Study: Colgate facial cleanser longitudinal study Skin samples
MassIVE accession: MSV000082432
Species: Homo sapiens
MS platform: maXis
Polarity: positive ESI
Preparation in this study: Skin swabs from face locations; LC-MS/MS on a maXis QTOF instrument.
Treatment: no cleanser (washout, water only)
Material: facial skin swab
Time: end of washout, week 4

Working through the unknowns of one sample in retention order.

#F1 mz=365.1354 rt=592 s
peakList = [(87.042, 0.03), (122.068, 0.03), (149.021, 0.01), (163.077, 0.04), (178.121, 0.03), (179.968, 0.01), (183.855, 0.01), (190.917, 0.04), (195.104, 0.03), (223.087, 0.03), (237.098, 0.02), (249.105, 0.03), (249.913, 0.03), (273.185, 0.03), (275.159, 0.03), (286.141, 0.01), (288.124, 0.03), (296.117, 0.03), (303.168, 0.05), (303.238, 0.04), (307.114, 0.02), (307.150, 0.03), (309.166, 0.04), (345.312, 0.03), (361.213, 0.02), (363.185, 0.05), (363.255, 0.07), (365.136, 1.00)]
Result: Tentative composition C20H22NaO5+. This ion alone may not settle the call.

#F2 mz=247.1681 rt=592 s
peakList = [(80.947, 0.12), (124.087, 1.00, "C6H10N3+"), (124.158, 0.03), (125.022, 0.03), (125.093, 0.17), (129.991, 0.10), (162.993, 0.08), (191.152, 0.09), (204.094, 0.15), (206.142, 0.15), (213.014, 0.06), (247.164, 0.37, "precursor")]
Result: Tentative composition C12H19N6+. A better scan would help confirm this. Confidence 0.89.

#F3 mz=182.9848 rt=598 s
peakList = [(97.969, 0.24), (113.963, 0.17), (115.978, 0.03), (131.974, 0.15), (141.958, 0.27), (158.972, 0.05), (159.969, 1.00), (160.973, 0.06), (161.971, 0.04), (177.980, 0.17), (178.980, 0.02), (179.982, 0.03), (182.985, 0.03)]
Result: Reads as inorganic or metal-containing ion. Confidence 0.80.

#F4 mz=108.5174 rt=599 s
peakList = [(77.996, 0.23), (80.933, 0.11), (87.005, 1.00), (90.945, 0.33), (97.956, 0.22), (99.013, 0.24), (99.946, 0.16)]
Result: Reads as inorganic or metal-containing ion. A better scan would help confirm this. Confidence 0.78.

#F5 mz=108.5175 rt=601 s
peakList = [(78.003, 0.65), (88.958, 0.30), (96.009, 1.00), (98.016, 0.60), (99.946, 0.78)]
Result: Reads as inorganic or metal-containing ion. A better scan would help confirm this. Confidence 0.77.

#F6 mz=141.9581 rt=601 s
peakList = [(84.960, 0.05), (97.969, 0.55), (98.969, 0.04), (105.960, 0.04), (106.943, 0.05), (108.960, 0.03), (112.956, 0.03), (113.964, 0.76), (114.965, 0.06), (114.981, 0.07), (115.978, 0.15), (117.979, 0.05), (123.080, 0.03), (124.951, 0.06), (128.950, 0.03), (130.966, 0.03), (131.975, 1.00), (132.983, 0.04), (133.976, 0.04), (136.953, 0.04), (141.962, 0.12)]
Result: Reads as inorganic or metal-containing ion. Confidence 0.80.
